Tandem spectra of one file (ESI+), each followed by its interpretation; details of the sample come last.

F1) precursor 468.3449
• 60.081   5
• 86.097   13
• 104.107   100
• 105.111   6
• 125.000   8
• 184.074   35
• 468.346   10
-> Probably LPC O-15:0, C23H50NO6P, as [M+H]+. Estimated probability 0.72. Retention 304 s.
Assigned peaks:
60.081 = C3H10N+
86.097 = C5H12N+
104.107 = C5H14NO+
125.000 = C2H6O4P+
184.074 = C5H15NO4P+
468.346 = C23H51NO6P+ precursor

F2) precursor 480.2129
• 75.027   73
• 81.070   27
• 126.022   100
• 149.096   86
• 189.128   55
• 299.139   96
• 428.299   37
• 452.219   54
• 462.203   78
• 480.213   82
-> Best ion formula, uncertain: C26H30N3O6+. Estimated probability 0.78. Retention 266 s.
Ranked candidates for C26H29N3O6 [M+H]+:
5% C=CC1=C(C)C(=Cc2[nH]c(Cc3[nH]c(C=O)c(C)c3CCC(=O)O)c(CCC(=O)O)c2C)NC1=O
5% C=CC1=C(C)C(=O)NC1=Cc1[nH]c(Cc2[nH]c(C=O)c(C)c2CCC(=O)O)c(CCC(=O)O)c1C
90% something else
Assigned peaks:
81.070 = C6H9+
149.096 = C10H13O+
189.128 = C13H17O+
299.139 = C17H19N2O3+
452.219 = C25H30N3O5+ loss of CO
462.203 = C26H28N3O5+ loss of H2O
480.213 = C26H30N3O6+ precursor

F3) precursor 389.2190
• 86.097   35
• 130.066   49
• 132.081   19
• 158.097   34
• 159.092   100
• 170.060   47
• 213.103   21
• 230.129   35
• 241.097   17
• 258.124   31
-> [M+H]+ of C20H28N4O4; a weak lead is CC(C)CC(NC(=O)C(C)NC(=O)C(N)Cc1c[nH]c2ccccc12)C(=O)O or something close to it. Estimated probability 0.52. Retention 161 s.
Ranked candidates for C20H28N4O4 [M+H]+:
15% CC(C)CC(NC(=O)C(C)NC(=O)C(N)Cc1c[nH]c2ccccc12)C(=O)O
8% CCC(C)C(NC(=O)C(C)NC(=O)C(N)Cc1c[nH]c2ccccc12)C(=O)O
77% something else
Assigned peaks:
86.097 = C5H12N+
130.066 = C9H8N+
132.081 = C9H10N+
158.097 = C11H12N+
159.092 = C10H11N2+
170.060 = C11H8NO+
213.103 = C13H13N2O+
230.129 = C13H16N3O+
241.097 = C14H13N2O2+
258.124 = C14H16N3O2+

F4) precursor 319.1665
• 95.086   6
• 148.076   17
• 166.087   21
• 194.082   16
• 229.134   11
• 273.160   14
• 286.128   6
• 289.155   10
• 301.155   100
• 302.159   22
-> Best ion formula, uncertain: C17H23N2O4+. This ion alone may not settle the call. Estimated probability 0.62. Retention 210 s.
Assigned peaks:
95.086 = C7H11+
148.076 = C9H10NO+
166.087 = C9H12NO2+
194.082 = C10H12NO3+
229.134 = C14H17N2O+ loss of C3H6O3
273.160 = C16H21N2O2+ loss of CH2O2
289.155 = C16H21N2O3+ loss of CH2O
301.155 = C17H21N2O3+ loss of H2O

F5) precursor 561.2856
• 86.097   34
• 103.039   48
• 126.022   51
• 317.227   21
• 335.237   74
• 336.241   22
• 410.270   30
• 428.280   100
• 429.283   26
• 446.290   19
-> C26H45N2O9S+; most likely C26H41NO9S as [M+NH4]+. No structure assigned. Likely class: Steroids and steroid derivatives. Estimated probability 0.89. Retention 195 s.
Ranked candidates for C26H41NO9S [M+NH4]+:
10% CC(CCC(=O)NCC(=O)O)C1CCC2C3C(=O)CC4CC(OS(=O)(=O)O)CCC4(C)C3CC(O)C12C (in silico)
3% CC(CCC(=O)NCC(=O)O)C1CCC2C3C(=O)CC4CC(O)CCC4(C)C3CC(OS(=O)(=O)O)C12C (in silico)
87% something else
Assigned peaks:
86.097 = C5H12N+
103.039 = C4H7O3+
126.022 = C2H8NO3S+
428.280 = C23H40O7+•

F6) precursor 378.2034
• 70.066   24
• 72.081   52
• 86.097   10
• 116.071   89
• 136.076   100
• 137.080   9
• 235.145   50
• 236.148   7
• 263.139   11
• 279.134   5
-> [M+H]+ of C19H27N3O5; a weak lead is Tyr-Val-Pro, CC(C)C(NC(=O)C(N)Cc1ccc(O)cc1)C(=O)N1CCCC1C(=O)O or something close to it. Estimated probability 0.52. Retention 90 s.
Ranked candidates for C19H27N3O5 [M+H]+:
27% Val-Tyr-Pro, CC(C)C(N)C(=O)NC(Cc1ccc(O)cc1)C(=O)N1CCCC1C(=O)O
20% Tyr-Val-Pro, CC(C)C(NC(=O)C(N)Cc1ccc(O)cc1)C(=O)N1CCCC1C(=O)O
53% something else
Assigned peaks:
70.066 = C4H8N+
72.081 = C4H10N+
86.097 = C5H12N+
116.071 = C5H10NO2+
136.076 = C8H10NO+
235.145 = C13H19N2O2+
263.139 = C14H19N2O3+
279.134 = C14H19N2O4+ loss of C5H9NO

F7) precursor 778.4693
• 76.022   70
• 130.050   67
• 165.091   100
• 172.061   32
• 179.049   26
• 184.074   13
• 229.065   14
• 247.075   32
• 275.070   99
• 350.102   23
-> Best ion formula, uncertain: C41H68N3O9S+. Estimated probability 0.59. Retention 354 s.
Assigned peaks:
76.022 = C2H6NS+
130.050 = C5H8NO3+
165.091 = C10H13O2+
172.061 = C7H10NO4+
184.074 = C9H12O4+•

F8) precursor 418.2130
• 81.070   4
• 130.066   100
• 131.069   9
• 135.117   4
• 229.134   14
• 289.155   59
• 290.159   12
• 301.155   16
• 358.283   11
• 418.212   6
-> C25H28N3O3+; most likely C25H27N3O3 as [M+H]+. No structure assigned. Estimated probability 0.86. Retention 269 s.
Assigned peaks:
81.070 = C6H9+
130.066 = C9H8N+
135.117 = C10H15+
229.134 = C14H17N2O+
289.155 = C16H21N2O3+
301.155 = C17H21N2O3+
418.212 = C25H28N3O3+ precursor

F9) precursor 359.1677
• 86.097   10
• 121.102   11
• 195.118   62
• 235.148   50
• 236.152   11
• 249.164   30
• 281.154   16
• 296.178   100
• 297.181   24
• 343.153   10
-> Best ion formula, uncertain: C21H27O3S+. Estimated probability 0.54. Retention 189 s.
Assigned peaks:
121.102 = C9H13+
195.118 = C15H15+
235.148 = C18H19+
249.164 = C19H21+
281.154 = C19H21O2+ loss of C2H6OS
296.178 = C20H24O2+•

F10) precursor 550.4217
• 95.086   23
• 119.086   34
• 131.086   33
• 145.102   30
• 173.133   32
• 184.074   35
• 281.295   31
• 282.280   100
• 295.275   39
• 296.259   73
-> Formula candidates: C31H56N3O5+ (score 0.42, explains 96%). Low-mass fragments fit 173.133 C13H17+, 145.102 C11H13+, 131.086 C10H11+, 119.086 C9H11+, 95.086 C7H11+. Retention 391 s.

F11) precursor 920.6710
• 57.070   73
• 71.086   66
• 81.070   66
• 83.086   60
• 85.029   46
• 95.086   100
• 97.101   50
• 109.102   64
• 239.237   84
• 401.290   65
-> Low-mass fragments fit 109.102 C8H13+, 97.101 C7H13+, 95.086 C7H11+, 85.029 C4H5O2+, 83.086 C6H11+, 81.070 C6H9+, 71.086 C5H11+, 57.070 C4H9+. Retention 435 s.

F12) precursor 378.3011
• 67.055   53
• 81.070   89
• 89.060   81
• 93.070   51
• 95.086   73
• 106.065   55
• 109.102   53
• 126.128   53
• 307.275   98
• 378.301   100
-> Composition C23H40NO3+; not identified further. Estimated probability 0.99. Retention 357 s.
Assigned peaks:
67.055 = C5H7+
81.070 = C6H9+
93.070 = C7H9+
95.086 = C7H11+
106.065 = C7H8N+
109.102 = C8H13+
126.128 = C8H16N+
378.301 = C23H40NO3+ precursor

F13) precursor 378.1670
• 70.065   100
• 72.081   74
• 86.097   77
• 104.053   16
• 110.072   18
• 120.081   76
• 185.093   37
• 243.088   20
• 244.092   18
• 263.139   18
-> Formula candidates: C18H24N3O6+ (score 0.29, explains 87%). Low-mass fragments fit 120.081 C8H10N+, 110.072 C5H8N3+, 86.097 C5H12N+, 72.081 C4H10N+, 70.065 C4H8N+. Retention 119 s.

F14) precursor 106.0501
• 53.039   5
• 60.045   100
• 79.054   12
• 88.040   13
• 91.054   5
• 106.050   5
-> [M+H]+ of C3H7NO3, probably SERINE, NC(CO)C(=O)O. Likely class: Carboxylic acids and derivatives. Estimated probability 0.83. Retention 192 s.
Ranked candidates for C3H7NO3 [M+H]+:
83% SERINE, NC(CO)C(=O)O
17% something else
Assigned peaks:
60.045 = C2H6NO+ loss of CH2O2
88.040 = C3H6NO2+ loss of H2O
106.050 = C3H8NO3+ precursor

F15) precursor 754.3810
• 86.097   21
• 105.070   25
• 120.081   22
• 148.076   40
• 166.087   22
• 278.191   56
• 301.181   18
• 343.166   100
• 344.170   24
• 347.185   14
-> Low-mass fragments fit 120.081 C8H10N+, 105.070 C8H9+, 86.097 C5H12N+. Retention 224 s.

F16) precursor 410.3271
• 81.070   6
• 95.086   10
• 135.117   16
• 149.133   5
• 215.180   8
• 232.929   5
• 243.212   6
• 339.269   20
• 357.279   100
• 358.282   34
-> [M+NH4]+ of C24H40O4; probably Deoxycholic acid, CC(CCC(=O)O)C1CCC2C3CCC4CC(O)CCC4(C)C3CC(O)C12C or a near isomer. Estimated probability 0.79. Retention 540 s.
Ranked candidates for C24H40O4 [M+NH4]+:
30% Deoxycholic acid, CC(CCC(=O)O)C1CCC2C3CCC4CC(O)CCC4(C)C3CC(O)C12C
8% Hyodeoxycholic acid, CC(CCC(=O)O)C1CCC2C3CC(O)C4CC(O)CCC4(C)C3CCC12C
8% ChenoDeoxyCholic acid, CC(CCC(=O)O)C1CCC2C3C(O)CC4CC(O)CCC4(C)C3CCC12C
4% CC(CCC(=O)O)C1CCC2C3CCC4CC(O)CCC4(C)C3C(O)CC12C
4% 11beta,12beta-Dihydroxy-5beta-cholan-24-oic Acid, CC(CCC(=O)O)C1CCC2C3CCC4CCCCC4(C)C3C(O)C(O)C12C
46% something else
Assigned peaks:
81.070 = C6H9+
95.086 = C7H11+
135.117 = C10H15+
149.133 = C11H17+
215.180 = C16H23+
339.269 = C24H35O+ loss of H9NO3
357.279 = C24H37O2+ loss of 2 H2O + NH3

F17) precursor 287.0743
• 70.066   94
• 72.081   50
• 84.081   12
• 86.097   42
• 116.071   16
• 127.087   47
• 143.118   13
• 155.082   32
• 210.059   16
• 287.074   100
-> Low-mass fragments fit 155.082 C7H11N2O2+, 116.071 C5H10NO2+, 86.097 C5H12N+, 84.081 C5H10N+, 72.081 C4H10N+, 70.066 C4H8N+. Retention 81 s.

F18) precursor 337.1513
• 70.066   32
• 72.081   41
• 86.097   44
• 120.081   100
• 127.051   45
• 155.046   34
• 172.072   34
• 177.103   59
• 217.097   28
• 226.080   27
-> C15H21N4O5+; most likely C15H20N4O5 as [M+H]+. No structure assigned. Estimated probability 0.80. Retention 54 s.
Ranked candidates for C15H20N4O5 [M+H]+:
26% Gly-Asn-Phe, NCC(=O)NC(CC(N)=O)C(=O)NC(Cc1ccccc1)C(=O)O
7% Asn-Gly-Phe, NC(=O)CC(N)C(=O)NCC(=O)NC(Cc1ccccc1)C(=O)O
67% something else
Assigned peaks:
70.066 = C4H8N+
72.081 = C4H10N+
86.097 = C5H12N+
120.081 = C8H10N+
127.051 = C5H7N2O2+
155.046 = C6H7N2O3+
172.072 = C6H10N3O3+
177.103 = C10H13N2O+
217.097 = C12H13N2O2+

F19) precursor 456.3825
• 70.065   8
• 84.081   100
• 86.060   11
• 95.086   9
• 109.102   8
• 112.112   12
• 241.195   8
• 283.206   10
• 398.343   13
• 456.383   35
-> Formula candidates: C30H50NO2+ (score 0.50, explains 96%). Top candidate: [M+H]+ of C30H49NO2. Under C30H50NO2+: assigned ions: 398.343 C27H44NO+, 283.206 C20H27O+, 241.195 C18H25+, 112.112 C7H14N+, 109.102 C8H13+, 95.086 C7H11+, 86.060 C4H8NO+, 84.081 C5H10N+, 70.065 C4H8N+. Retention 411 s.

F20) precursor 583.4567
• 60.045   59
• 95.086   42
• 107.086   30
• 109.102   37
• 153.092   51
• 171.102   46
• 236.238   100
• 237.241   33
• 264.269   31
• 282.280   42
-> Low-mass fragments fit 171.102 C9H15O3+, 109.102 C8H13+, 107.086 C8H11+, 95.086 C7H11+, 60.045 C2H6NO+. Retention 373 s.

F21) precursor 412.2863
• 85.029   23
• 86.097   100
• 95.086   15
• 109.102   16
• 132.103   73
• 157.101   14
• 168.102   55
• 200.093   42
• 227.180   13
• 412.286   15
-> Best ion formula, uncertain: C26H38NO3+. Estimated probability 0.55. Retention 345 s.
Assigned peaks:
85.029 = C4H5O2+
86.097 = C5H12N+
95.086 = C7H11+
109.102 = C8H13+
132.103 = C6H14NO2+
157.101 = C12H13+
168.102 = C9H14NO2+
227.180 = C17H23+
412.286 = C26H38NO3+ precursor

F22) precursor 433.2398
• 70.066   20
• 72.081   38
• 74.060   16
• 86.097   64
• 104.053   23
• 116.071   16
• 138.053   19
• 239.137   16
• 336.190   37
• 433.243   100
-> Low-mass fragments fit 116.071 C5H10NO2+, 86.097 C5H12N+, 74.060 C3H8NO+, 72.081 C4H10N+, 70.066 C4H8N+. Retention 91 s.

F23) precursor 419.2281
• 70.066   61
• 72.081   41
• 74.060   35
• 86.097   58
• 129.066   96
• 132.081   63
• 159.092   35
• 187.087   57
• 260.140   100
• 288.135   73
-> [M+H]+ of C21H30N4O5; a weak lead is CCC(C)C(NC(=O)C(Cc1c[nH]c2ccccc12)NC(=O)C(N)C(C)O)C(=O)O or something close to it. Estimated probability 0.52. Retention 154 s.
Assigned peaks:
70.066 = C4H8N+
72.081 = C4H10N+
74.060 = C3H8NO+
86.097 = C5H12N+
129.066 = C5H9N2O2+
132.081 = C9H10N+
159.092 = C10H11N2+
187.087 = C11H11N2O+
260.140 = C14H18N3O2+
288.135 = C15H18N3O3+

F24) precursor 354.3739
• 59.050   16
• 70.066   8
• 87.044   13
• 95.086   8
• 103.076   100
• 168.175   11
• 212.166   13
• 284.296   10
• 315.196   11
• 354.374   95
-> Low-mass fragments fit 168.175 C11H22N+, 103.076 C5H11O2+, 95.086 C7H11+, 87.044 C4H7O2+, 70.066 C4H8N+, 59.050 C3H7O+. Retention 376 s.

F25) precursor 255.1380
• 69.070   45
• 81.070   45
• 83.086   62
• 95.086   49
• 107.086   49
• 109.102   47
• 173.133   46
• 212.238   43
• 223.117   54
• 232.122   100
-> Low-mass fragments fit 173.133 C13H17+, 109.102 C8H13+, 107.086 C8H11+, 95.086 C7H11+, 83.086 C6H11+, 81.070 C6H9+, 69.070 C5H9+. Retention 289 s.

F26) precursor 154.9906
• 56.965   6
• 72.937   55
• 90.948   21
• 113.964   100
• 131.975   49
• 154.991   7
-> Reads as inorganic or metal-containing ion. Estimated probability 0.80. Retention 540 s.

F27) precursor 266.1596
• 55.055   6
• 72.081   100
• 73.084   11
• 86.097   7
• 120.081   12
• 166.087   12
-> Formula candidates: C11H24NO6+ (score 0.37, explains 65%). Low-mass fragments fit 120.081 C8H10N+, 86.097 C5H12N+, 72.081 C4H10N+, 55.055 C4H7+. Retention 103 s.

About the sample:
Organism: Mus musculus
Acquired on: Q-Exactive
Preparation in this study: Fecal pellets extracted in 50:50 methanol-water, dried, resuspended; Vanquish UPLC with C18 Kinetex column, Q Exactive, water/acetonitrile with 0.1% formic acid.
Material: feces
Title: assorted dataset
Accession: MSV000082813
